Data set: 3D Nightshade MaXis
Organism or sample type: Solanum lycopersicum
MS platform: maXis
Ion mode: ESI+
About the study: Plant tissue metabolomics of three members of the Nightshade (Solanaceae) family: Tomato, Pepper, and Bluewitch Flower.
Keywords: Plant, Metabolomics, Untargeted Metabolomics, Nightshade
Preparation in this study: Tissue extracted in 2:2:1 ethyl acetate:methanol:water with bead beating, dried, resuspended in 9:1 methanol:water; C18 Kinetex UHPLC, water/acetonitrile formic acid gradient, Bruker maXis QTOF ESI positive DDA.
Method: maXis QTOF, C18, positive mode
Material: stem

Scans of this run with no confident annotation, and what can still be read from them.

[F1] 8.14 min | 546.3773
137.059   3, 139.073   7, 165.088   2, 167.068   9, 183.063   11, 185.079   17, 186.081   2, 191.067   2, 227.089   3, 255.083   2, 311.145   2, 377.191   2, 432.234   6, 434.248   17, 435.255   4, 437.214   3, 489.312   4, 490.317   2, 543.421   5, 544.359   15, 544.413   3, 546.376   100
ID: Tentative formulas, best first: C32H52NO6+ 0.59. Under C32H52NO6+: fragment formulas: 434.248 C24H36NO6+, 432.234 C24H34NO6+, 377.191 C21H29O6+, 311.145 C16H23O6+, 255.083 C12H15O6+, 227.089 C11H15O5+, 191.067 C11H11O3+, 185.079 C9H13O4+, 183.063 C9H11O4+, 167.068 C9H11O3+, 139.073 C8H11O2+, 137.059 C8H9O2+. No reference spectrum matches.

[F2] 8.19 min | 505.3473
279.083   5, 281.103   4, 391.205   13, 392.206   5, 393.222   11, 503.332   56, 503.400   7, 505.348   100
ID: Tentative formulas, best first: C30H49O6+ 0.15; C34H49OS+ 0.11. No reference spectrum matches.

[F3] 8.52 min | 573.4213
169.047   4 "C8H9O4+", 195.065   5, 220.092   4 "C10H15NNaO3+", 221.043   3 "C11H9O5+", 223.056   5 "C9H12NaO5+", 239.052   5, 241.068   5, 247.103   7 "C11H16N2NaO3+", 248.086   14 "C11H15NNaO4+", 248.122   4 "C12H19NNaO3+", 331.232   14 "C18H32N2NaO2+", 332.224   4, 349.172   5 "C16H26N2NaO5+", 359.228   6 "C19H32N2NaO3+", 377.236   3 "C19H34N2NaO4+ loss of C13H24O", 461.297   22, 462.292   6, 571.419   4, 573.421   100
ID: Tentative composition C32H58N2NaO5+.

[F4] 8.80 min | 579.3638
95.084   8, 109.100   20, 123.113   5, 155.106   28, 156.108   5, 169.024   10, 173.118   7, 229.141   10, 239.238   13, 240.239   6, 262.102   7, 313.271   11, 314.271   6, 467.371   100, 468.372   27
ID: Fragments with one fitting formula: 155.106 C9H15O2+, 109.100 C8H13+, 95.084 C7H11+. No formula scored well. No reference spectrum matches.

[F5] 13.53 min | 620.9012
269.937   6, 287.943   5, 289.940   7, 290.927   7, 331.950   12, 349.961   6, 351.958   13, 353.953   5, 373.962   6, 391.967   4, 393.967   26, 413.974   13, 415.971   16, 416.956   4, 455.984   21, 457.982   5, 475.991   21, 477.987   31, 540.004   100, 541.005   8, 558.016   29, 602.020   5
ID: Likely inorganic or metal-containing ion.
